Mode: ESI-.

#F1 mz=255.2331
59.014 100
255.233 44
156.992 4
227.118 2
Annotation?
Likely formula C16H32O2 ([M-H]-, ion C16H31O2-). (p = 0.79) The spectrum may be mixed. Elutes at 8.2 min. CE 77.
Structure candidates for C16H32O2 [M-H]-, most likely first: Tetradecyl acetate, CCCCCCCCCCCCCCOC(C)=O, p=30%; tetradecan-2-yl acetate, CCCCCCCCCCCCC(C)OC(C)=O, p=3%; tetradecan-5-yl acetate, CCCCCCCCCC(CCCC)OC(C)=O, p=3%; not listed, p=64%
Peak assignments: 59.014 C2H3O2-; 255.233 C16H31O2- (precursor)

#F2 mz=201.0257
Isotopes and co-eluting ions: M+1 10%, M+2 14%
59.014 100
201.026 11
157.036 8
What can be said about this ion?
Formula candidates: C5H13O4S2- (score 0.08, explains 61%). Elutes at 8.2 min. CE 77.

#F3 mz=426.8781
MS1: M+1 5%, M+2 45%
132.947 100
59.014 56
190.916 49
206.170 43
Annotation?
Best ion formula, uncertain: C16H6BrCl2O5-. This scan alone may not settle the call. Elutes at 8.2 min. CE 77.

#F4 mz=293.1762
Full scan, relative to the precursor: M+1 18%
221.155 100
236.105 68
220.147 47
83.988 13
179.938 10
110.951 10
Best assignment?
Formula candidates: C17H25O4- (score 0.88, explains 72%). Elutes at 8.2 min. CE 77.

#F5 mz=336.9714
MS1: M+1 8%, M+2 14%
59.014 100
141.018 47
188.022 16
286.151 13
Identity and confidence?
Reads as salt cluster ion (C8H12O8NaK2-). This scan alone may not settle the call. (p = 0.77). Elutes at 8.2 min. CE 77.

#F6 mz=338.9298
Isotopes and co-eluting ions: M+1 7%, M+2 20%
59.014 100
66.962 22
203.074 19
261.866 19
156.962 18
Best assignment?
Reads as salt cluster ion (C5H10O10PK2-). This scan alone may not settle the call. (p = 0.92). Elutes at 8.2 min. CE 77.

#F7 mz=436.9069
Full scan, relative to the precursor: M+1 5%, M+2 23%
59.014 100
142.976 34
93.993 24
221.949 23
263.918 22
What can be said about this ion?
Reads as salt cluster ion (C5H7O14PNa5-). This scan alone may not settle the call. (p = 0.83). Elutes at 8.2 min. CE 77.

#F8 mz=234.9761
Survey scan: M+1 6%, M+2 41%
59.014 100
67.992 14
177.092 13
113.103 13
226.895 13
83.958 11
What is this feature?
Likely inorganic or metal-containing ion. This scan alone may not settle the call. (p = 0.78). Elutes at 8.2 min. CE 77.

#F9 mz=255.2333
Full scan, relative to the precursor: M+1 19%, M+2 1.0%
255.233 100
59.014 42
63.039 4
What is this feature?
Composition C16H31O2-; not identified further. This scan alone may not settle the call. (p = 0.96). Elutes at 8.2 min. CE 77.
Structure candidates for C16H32O2 [M-H]-, most likely first: tetradecan-2-yl acetate, CCCCCCCCCCCCC(C)OC(C)=O, p=12%; Tetradecyl acetate, CCCCCCCCCCCCCCOC(C)=O, p=5%; tetradecan-6-yl acetate, CCCCCCCCC(CCCCC)OC(C)=O, p=5%; tetradecan-7-yl acetate, CCCCCCCC(CCCCCC)OC(C)=O, p=5%; not listed, p=73%
Peak assignments: 59.014 C2H3O2-; 255.233 C16H31O2- (precursor)

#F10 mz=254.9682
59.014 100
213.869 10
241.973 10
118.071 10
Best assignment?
Reads as salt cluster ion (C6H9O6K2-). This scan alone may not settle the call. (p = 0.95) The spectrum may be mixed. Elutes at 8.2 min. CE 77.

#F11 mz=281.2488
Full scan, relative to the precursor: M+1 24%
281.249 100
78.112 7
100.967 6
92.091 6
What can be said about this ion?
Composition C18H33O2-; not identified further. Elutes at 8.2 min. CE 77.

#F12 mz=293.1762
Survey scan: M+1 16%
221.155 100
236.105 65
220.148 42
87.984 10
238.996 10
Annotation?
Formula candidates: C17H25O4- (score 0.86, explains 80%). If right, neutral C15H22O2, [M+CH3COO]-. Elutes at 8.2 min. CE 77.

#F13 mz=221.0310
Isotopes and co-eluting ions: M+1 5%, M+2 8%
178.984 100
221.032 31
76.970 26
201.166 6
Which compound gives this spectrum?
Likely inorganic or metal-containing ion. This scan alone may not settle the call. (p = 0.78). Elutes at 8.3 min. CE 77.

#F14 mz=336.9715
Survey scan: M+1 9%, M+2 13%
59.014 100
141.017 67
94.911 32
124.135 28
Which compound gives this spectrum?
Reads as salt cluster ion (C8H12O8NaK2-). This scan alone may not settle the call. (p = 0.77). Elutes at 8.3 min. CE 77.

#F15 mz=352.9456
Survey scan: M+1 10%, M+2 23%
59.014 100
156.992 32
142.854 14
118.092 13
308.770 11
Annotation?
Best ion formula, uncertain: C9H5O13S-. This scan alone may not settle the call. Elutes at 8.3 min. CE 77.

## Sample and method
Organism: Escherichia coli
Mass spectrometer: Thermo Orbitrap Exploris 240
Preparation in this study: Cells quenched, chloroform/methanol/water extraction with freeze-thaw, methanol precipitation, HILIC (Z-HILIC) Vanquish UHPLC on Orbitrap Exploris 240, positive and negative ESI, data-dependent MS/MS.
Sample metadata: strain: clinical isolate; time: 2 h; treatment: untreated growth control; material: bacterial cell pellet
Data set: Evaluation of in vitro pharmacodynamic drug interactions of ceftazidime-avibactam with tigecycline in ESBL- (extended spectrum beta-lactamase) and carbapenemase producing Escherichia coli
